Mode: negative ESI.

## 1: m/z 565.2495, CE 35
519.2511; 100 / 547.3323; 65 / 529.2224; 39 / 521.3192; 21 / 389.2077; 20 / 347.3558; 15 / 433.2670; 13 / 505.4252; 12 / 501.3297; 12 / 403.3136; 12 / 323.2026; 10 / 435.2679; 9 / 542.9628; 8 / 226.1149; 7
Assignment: Ion formula probably C25H41O14-. Some main peaks are unassigned, so the spectrum may be mixed. tR 37.2 min.

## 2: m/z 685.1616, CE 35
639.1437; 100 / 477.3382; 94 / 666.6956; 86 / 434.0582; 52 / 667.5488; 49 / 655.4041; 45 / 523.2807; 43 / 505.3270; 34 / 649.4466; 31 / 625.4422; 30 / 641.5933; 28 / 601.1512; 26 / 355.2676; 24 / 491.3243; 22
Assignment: Ion formula probably C29H33O19-. A better scan would help confirm this. Some main peaks are unassigned, so the spectrum may be mixed. tR 37.2 min.

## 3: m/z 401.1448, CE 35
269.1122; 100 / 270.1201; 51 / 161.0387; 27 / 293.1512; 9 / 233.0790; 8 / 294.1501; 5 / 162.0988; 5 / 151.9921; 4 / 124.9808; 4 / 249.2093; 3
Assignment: Ion formula probably C18H25O10-. This ion alone may not settle the call. Some main peaks are unassigned, so the spectrum may be mixed. tR 37.2 min.

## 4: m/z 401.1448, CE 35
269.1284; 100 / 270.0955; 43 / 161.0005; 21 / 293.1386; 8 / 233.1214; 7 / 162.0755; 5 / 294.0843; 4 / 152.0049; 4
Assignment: Ion formula probably C18H25O10-. This ion alone may not settle the call. Some main peaks are unassigned, so the spectrum may be mixed. tR 37.2 min.

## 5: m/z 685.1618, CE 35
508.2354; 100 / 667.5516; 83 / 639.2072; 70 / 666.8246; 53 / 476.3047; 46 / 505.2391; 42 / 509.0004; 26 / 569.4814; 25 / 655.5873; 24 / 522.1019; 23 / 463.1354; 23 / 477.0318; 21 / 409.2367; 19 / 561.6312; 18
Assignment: Ion formula probably C29H33O19-. Some main peaks are unassigned, so the spectrum may be mixed. tR 37.2 min.

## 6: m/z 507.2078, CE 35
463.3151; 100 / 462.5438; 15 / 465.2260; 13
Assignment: The ion is C22H35O13-. A better scan would help confirm this. Some main peaks are unassigned, so the spectrum may be mixed. tR 37.4 min.

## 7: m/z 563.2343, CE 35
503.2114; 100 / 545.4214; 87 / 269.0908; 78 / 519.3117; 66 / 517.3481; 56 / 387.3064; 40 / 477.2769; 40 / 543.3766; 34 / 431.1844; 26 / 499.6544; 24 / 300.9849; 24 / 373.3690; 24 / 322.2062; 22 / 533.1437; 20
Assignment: Ion formula probably C25H39O14-. A better scan would help confirm this. Some main peaks are unassigned, so the spectrum may be mixed. tR 37.5 min.

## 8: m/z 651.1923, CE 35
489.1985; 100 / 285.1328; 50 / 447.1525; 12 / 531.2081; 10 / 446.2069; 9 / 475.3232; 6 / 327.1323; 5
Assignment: Ion formula probably C30H35O16-. A better scan would help confirm this. tR 37.5 min.

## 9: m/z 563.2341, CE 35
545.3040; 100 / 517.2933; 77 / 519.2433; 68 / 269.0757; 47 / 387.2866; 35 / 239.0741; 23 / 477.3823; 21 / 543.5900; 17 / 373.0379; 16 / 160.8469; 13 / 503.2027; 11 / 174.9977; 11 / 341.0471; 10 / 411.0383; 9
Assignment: Ion formula probably C25H39O14-. A better scan would help confirm this. Some main peaks are unassigned, so the spectrum may be mixed. tR 37.5 min.

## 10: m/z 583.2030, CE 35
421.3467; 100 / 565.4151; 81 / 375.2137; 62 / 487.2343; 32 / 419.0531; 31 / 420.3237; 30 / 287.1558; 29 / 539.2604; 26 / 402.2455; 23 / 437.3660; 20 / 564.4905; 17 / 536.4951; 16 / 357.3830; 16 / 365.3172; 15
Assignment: The ion is C27H35O14-. A better scan would help confirm this. Some main peaks are unassigned, so the spectrum may be mixed. tR 37.5 min.

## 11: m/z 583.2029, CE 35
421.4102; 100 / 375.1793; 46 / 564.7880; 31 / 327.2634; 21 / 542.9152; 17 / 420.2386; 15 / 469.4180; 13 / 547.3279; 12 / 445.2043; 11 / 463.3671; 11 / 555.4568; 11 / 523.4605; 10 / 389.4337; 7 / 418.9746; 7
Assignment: Ion formula probably C27H35O14-. A better scan would help confirm this. Some main peaks are unassigned, so the spectrum may be mixed. tR 37.6 min.

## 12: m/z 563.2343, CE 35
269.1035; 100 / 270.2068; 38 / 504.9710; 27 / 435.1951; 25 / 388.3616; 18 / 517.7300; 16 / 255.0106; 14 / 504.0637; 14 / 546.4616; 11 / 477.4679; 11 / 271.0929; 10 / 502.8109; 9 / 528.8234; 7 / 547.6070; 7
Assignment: Ion formula probably C25H39O14-. A better scan would help confirm this. Some main peaks are unassigned, so the spectrum may be mixed. tR 37.6 min.

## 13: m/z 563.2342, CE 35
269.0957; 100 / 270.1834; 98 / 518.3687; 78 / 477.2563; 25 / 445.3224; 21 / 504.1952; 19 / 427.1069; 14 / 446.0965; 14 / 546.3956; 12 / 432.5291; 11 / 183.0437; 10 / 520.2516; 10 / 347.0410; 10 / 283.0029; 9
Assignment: Ion formula probably C25H39O14-. A better scan would help confirm this. tR 37.6 min.

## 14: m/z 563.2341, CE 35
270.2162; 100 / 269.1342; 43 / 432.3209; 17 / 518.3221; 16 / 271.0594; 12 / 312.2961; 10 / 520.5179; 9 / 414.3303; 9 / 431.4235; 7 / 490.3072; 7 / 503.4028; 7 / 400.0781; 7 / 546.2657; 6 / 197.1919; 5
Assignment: Ion formula probably C25H39O14-. Some main peaks are unassigned, so the spectrum may be mixed. tR 37.7 min.

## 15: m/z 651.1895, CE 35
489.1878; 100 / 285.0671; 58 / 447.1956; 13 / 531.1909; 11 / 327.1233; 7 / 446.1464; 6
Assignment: Ranked ion formulas (unconfirmed): C25H35N2O18- 0.48. tR 37.8 min.

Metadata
Listed for the study as a whole: Petroselinum crispum, blank sample
Acquired on: LTQ-FT (Thermo Fisher Scientific)
Sample: cultivar: Paramount; tissue: shoot; treatment: cultivation shelf grown, 34S labeled
Project: LC-MS analysis of parsley
